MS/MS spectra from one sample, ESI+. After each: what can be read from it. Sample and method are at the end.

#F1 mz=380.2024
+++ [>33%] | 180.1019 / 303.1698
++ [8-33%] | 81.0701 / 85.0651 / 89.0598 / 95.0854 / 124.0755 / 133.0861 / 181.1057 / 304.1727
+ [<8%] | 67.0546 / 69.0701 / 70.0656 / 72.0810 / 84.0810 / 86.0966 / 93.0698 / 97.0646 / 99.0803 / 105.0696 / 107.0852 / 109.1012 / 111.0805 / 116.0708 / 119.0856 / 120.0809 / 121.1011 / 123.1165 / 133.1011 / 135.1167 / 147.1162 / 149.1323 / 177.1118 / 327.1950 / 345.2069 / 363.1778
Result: Ion formula probably C18H31NNaO6+. This ion alone may not settle the call. Confidence 0.53. Retention 2.7 min.
Peak assignments: 363.1778: C18H28NaO6+ (loss of NH3); 180.1019: C10H14NO2+; 177.1118: C8H17O4+; 135.1167: C10H15+; 133.0861: C6H13O3+; 124.0755: C7H10NO+; 123.1165: C9H15+; 120.0809: C8H10N+; 116.0708: C5H10NO2+; 111.0805: C7H11O+; 109.1012: C8H13+; 107.0852: C8H11+; 95.0854: C7H11+; 93.0698: C7H9+; 89.0598: C4H9O2+; 86.0966: C5H12N+; 85.0651: C5H9O+; 84.0810: C5H10N+; 81.0701: C6H9+; 72.0810: C4H10N+; 70.0656: C4H8N+

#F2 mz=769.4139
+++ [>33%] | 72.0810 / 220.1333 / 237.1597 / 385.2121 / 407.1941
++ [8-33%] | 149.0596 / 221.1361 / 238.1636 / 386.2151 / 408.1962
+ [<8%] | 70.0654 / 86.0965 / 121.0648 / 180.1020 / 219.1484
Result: Ion formula probably C44H57N4O8+. Confidence 0.80. Retention 3.0 min.
Peak assignments: 385.2121: C22H29N2O4+; 237.1597: C13H21N2O2+; 220.1333: C13H18NO2+; 219.1484: C13H19N2O+; 180.1020: C10H14NO2+; 149.0596: C9H9O2+; 121.0648: C8H9O+; 86.0965: C5H12N+; 72.0810: C4H10N+; 70.0654: C4H8N+

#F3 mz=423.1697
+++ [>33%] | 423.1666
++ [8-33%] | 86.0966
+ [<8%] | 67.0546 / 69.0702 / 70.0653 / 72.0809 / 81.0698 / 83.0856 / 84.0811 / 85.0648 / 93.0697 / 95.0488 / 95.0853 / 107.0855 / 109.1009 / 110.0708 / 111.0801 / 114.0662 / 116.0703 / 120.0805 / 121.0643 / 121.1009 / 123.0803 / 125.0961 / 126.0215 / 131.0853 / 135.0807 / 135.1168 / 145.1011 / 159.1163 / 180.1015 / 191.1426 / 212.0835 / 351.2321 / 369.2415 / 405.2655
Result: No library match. Formula candidates: C27H23N2O3+ (score 0.14, explains 86%). Small ions: 159.1163 C12H15+, 145.1011 C11H13+, 135.1168 C10H15+, 135.0807 C9H11O+, 131.0853 C10H11+, 120.0805 C8H10N+, 116.0703 C5H10NO2+, 110.0708 C5H8N3+, 109.1009 C8H13+, 107.0855 C8H11+, 95.0853 C7H11+, 93.0697 C7H9+, 86.0966 C5H12N+, 84.0811 C5H10N+, 83.0856 C6H11+, 81.0698 C6H9+, 72.0809 C4H10N+, 70.0653 C4H8N+, 69.0702 C5H9+, 67.0546 C5H7+. Possible markers: 120.0805 (phenylalanine immonium), 110.0708 (histidine immonium), 86.0966 (leucine or isoleucine immonium). Retention 3.0 min.

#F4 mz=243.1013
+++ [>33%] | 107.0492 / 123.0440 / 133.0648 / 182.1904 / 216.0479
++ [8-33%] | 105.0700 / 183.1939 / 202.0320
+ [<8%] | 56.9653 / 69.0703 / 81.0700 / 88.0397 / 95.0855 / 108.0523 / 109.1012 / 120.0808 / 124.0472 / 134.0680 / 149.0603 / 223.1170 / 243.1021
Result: Likely Equol, Oc1ccc(C2COc3cc(O)ccc3C2)cc1 (C15H14O3, [M+H]+). Retention 3.6 min.

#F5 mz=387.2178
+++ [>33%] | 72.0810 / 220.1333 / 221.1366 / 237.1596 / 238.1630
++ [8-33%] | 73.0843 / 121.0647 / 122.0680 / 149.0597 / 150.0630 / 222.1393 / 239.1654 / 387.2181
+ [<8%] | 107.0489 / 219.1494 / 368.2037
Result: Ion formula probably C22H29N2O4+. What was isolated is the M+2 isotope of that ion. Confidence 0.68. Retention 3.0 min.

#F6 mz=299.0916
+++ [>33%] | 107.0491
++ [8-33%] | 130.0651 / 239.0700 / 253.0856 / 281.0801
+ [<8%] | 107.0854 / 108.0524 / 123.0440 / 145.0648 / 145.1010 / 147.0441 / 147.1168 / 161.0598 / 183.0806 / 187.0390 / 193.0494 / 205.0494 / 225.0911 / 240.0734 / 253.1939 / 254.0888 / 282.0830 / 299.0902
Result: C17H15O5+; most likely C17H14O5 as [M+H]+. No structure assigned. Confidence 0.82. Retention 3.0 min.
Peak assignments: 299.0902: C17H15O5+ (precursor); 281.0801: C17H13O4+ (loss of H2O); 253.0856: C16H13O3+ (loss of CH2O2); 239.0700: C15H11O3+ (loss of C2H4O2); 193.0494: C10H9O4+; 107.0491: C7H7O+
Chance of each structure for C17H14O5 [M+H]+: 0.49 O=C1C=C(c2ccc(O)cc2O)C(Cc2ccc(O)cc2)O1; 0.04 O=C(O)C=C1c2ccc(O)cc2OC1Cc1ccc(O)cc1; 0.03 O=C1OC(Cc2ccc(O)cc2)C(c2ccc(O)cc2)=C1O; 0.44 not listed

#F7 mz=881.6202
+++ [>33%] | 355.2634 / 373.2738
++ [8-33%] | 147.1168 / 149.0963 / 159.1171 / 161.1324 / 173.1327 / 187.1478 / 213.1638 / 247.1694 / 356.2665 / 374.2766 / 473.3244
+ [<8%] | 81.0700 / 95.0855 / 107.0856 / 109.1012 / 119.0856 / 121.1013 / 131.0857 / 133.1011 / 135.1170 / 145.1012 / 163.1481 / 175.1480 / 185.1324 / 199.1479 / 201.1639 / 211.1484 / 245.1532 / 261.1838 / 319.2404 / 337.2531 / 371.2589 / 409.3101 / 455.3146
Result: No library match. Formula: undetermined. Small ions: 173.1327 C13H17+, 163.1481 C12H19+, 161.1324 C12H17+, 159.1171 C12H15+, 147.1168 C11H15+, 145.1012 C11H13+, 135.1170 C10H15+, 133.1011 C10H13+, 119.0856 C9H11+, 109.1012 C8H13+, 107.0856 C8H11+, 95.0855 C7H11+, 81.0700 C6H9+. Retention 4.3 min.

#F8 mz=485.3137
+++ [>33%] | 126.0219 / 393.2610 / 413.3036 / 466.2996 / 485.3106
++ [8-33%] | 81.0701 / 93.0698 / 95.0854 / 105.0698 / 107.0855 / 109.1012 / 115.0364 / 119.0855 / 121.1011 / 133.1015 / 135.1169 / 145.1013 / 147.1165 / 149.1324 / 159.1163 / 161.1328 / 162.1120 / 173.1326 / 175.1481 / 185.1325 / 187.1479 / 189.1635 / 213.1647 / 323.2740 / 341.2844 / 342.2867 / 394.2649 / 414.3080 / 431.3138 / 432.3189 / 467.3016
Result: Ion formula probably C26H45O8+. This scan alone may not settle the call. Confidence 0.63. Retention 4.6 min.
Peak assignments: 485.3106: C26H45O8+ (precursor); 467.3016: C26H43O7+ (loss of H2O); 393.2610: C23H37O5+ (loss of C3H8O3); 341.2844: C24H37O+; 323.2740: C24H35+; 213.1647: C16H21+; 189.1635: C14H21+; 187.1479: C14H19+; 185.1325: C14H17+; 175.1481: C13H19+; 173.1326: C13H17+; 161.1328: C12H17+; 159.1163: C12H15+; 149.1324: C11H17+; 147.1165: C11H15+; 145.1013: C11H13+; 135.1169: C10H15+; 133.1015: C10H13+; 119.0855: C9H11+; 109.1012: C8H13+; 107.0855: C8H11+; 105.0698: C8H9+; 95.0854: C7H11+; 93.0698: C7H9+; 81.0701: C6H9+
Chance of each structure for C26H44O8 [M+H]+: 0.07 Darutoside, CC1(C(O)CO)C=C2CCC3C(C)(C)C(OC4OC(CO)C(O)C(O)C4O)CCC3(C)C2CC1; 0.06 Creticoside C, CC1(C)CC(OC2OC(CO)C(O)C(O)C2O)CC2(C)C1C(O)CC13CC(CCC12)C(C)(O)C3; 0.03 C=C1CCC2C(C)(COC3OC(CO)C(O)C(O)C3O)CCCC2(C)C1CCC(=CCO)CO; 0.03 C=C1C(OC2OC(CO)C(O)C(O)C2O)CC2C(C)(C)C(O)CCC2(C)C1CCC(C)=CCO; 0.81 not listed

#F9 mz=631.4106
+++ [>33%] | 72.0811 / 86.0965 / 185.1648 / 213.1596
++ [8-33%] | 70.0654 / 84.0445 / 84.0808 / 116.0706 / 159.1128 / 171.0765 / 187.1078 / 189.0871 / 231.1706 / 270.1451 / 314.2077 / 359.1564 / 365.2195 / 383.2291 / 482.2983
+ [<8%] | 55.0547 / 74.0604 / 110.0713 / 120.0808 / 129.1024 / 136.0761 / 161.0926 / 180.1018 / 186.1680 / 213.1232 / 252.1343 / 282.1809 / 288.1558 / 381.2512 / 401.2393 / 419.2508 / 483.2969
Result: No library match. Formula: undetermined. Small ions: 120.0808 C8H10N+, 116.0706 C5H10NO2+, 86.0965 C5H12N+, 84.0808 C5H10N+, 84.0445 C4H6NO+, 72.0811 C4H10N+, 70.0654 C4H8N+. Possible markers: 86.0965 (leucine or isoleucine immonium), 70.0654 (proline immonium). Retention 2.7 min.

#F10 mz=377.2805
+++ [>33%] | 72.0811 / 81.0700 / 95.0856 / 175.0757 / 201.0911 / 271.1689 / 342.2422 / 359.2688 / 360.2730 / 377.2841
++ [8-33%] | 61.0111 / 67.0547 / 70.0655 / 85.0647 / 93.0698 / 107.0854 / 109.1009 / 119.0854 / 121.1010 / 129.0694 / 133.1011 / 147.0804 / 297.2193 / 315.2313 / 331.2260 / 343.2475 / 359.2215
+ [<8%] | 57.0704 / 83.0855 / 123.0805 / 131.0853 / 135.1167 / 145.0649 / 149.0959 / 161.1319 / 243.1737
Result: Ion formula probably C22H37N2O3+. This scan alone may not settle the call. Confidence 0.84. Retention 4.1 min.
Peak assignments: 377.2841: C22H37N2O3+ (precursor); 359.2688: C22H35N2O2+ (loss of H2O); 342.2422: C22H32NO2+ (loss of H2O + NH3); 331.2260: C21H31O3+ (loss of CH6N2); 315.2313: C21H31O2+ (loss of CH6N2O); 243.1737: C17H23O+; 201.0911: C13H13O2+; 175.0757: C11H11O2+; 161.1319: C12H17+; 149.0959: C10H13O+; 147.0804: C10H11O+; 145.0649: C10H9O+; 135.1167: C10H15+; 133.1011: C10H13+; 131.0853: C10H11+; 129.0694: C10H9+; 123.0805: C8H11O+; 119.0854: C9H11+; 109.1009: C8H13+; 107.0854: C8H11+; 95.0856: C7H11+; 93.0698: C7H9+; 85.0647: C5H9O+; 83.0855: C6H11+; 81.0700: C6H9+; 72.0811: C4H10N+; 70.0655: C4H8N+; 67.0547: C5H7+; 57.0704: C4H9+

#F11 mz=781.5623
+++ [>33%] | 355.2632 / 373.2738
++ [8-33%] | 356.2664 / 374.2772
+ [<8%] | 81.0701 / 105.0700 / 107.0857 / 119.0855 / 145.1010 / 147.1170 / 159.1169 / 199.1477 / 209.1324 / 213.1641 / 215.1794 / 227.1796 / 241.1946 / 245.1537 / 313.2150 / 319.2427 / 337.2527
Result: Ion formula probably C48H77O8+. Class: Steroids and steroid derivatives. This ion alone may not settle the call. Confidence 0.89. Retention 3.7 min.
Peak assignments: 373.2738: C24H37O3+; 355.2632: C24H35O2+; 337.2527: C24H33O+; 245.1537: C16H21O2+; 227.1796: C17H23+; 213.1641: C16H21+

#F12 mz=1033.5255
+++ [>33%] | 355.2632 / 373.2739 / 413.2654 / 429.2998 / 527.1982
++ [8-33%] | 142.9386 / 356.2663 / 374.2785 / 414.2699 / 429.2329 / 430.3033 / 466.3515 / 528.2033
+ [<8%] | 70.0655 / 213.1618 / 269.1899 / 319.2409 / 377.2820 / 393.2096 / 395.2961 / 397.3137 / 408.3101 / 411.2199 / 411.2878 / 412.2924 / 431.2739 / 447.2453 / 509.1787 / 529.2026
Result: Ion formula probably C50H81O22+. This scan alone may not settle the call. Retention 3.7 min.

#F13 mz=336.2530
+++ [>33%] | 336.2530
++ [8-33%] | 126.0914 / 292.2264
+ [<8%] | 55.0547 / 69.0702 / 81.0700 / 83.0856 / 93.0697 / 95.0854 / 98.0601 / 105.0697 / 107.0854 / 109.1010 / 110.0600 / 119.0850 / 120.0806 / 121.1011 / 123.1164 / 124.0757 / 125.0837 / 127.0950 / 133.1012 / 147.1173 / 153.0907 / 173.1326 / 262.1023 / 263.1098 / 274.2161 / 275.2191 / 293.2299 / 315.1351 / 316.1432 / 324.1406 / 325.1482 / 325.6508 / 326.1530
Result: C20H34NO3+; most likely C20H33NO3 as [M+H]+. No structure assigned. Confidence 0.80. Retention 3.3 min.
Peak assignments: 336.2530: C20H34NO3+ (precursor); 292.2264: C18H30NO2+ (loss of C2H4O); 274.2161: C18H28NO+ (loss of C2H6O2); 173.1326: C13H17+; 153.0907: C9H13O2+; 147.1173: C11H15+; 133.1012: C10H13+; 126.0914: C7H12NO+; 124.0757: C7H10NO+; 123.1164: C9H15+; 120.0806: C8H10N+; 119.0850: C9H11+; 110.0600: C6H8NO+; 109.1010: C8H13+; 107.0854: C8H11+; 105.0697: C8H9+; 98.0601: C5H8NO+; 95.0854: C7H11+; 93.0697: C7H9+; 83.0856: C6H11+; 81.0700: C6H9+; 69.0702: C5H9+; 55.0547: C4H7+

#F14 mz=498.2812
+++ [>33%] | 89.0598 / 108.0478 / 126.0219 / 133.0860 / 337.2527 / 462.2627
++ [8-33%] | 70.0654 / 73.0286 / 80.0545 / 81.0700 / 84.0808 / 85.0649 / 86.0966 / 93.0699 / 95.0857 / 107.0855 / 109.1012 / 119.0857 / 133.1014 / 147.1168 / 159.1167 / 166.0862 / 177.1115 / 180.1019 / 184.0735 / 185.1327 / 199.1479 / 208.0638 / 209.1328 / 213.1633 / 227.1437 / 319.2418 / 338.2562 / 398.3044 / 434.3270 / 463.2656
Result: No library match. Formula candidates: C22H45NO9P+ (score 0.30, explains 83%). Neutral losses: 2 H2O to 462.2627. Small ions: 159.1167 C12H15+, 147.1168 C11H15+, 133.1014 C10H13+, 119.0857 C9H11+, 109.1012 C8H13+, 107.0855 C8H11+, 95.0857 C7H11+, 93.0699 C7H9+, 89.0598 C4H9O2+, 86.0966 C5H12N+, 84.0808 C5H10N+, 81.0700 C6H9+, 73.0286 C3H5O2+, 70.0654 C4H8N+. Possible markers: 89.0598 (polyethylene glycol unit), 84.0808 (lysine or pipecolate immonium). Retention 3.3 min.

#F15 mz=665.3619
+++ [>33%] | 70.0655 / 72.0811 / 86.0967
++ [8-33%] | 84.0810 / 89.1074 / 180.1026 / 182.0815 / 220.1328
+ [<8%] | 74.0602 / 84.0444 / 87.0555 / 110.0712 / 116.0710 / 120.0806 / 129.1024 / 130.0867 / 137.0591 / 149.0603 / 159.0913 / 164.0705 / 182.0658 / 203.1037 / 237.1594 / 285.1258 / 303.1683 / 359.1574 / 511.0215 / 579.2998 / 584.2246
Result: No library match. Formula: undetermined. Small ions: 129.1024 C6H13N2O+, 120.0806 C8H10N+, 116.0710 C5H10NO2+, 89.1074 C4H13N2+, 86.0967 C5H12N+, 84.0810 C5H10N+, 72.0811 C4H10N+, 70.0655 C4H8N+. Possible markers: 86.0967 (leucine or isoleucine immonium), 70.0655 (proline immonium). Retention 2.7 min.

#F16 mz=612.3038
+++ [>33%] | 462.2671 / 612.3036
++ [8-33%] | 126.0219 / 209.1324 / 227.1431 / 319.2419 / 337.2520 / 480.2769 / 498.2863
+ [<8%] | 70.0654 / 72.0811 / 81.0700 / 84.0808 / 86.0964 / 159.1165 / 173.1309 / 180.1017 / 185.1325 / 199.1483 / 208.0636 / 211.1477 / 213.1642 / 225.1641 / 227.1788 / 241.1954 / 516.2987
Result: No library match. Formula candidates: C27H50NO12S+ (score 0.26, explains 100%). Small ions: 86.0964 C5H12N+, 84.0808 C5H10N+, 70.0654 C4H8N+. Retention 3.4 min.

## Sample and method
Organism or sample type: Mus musculus
MS platform: Q Exactive
Study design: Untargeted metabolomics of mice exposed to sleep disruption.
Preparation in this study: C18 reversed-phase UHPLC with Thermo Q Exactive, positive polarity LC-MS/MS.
Strain: C57BL/6N
Treatment: sleep disruption (group not specified)
Method: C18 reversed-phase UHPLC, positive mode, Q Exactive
Dataset: ONR MouseStudy
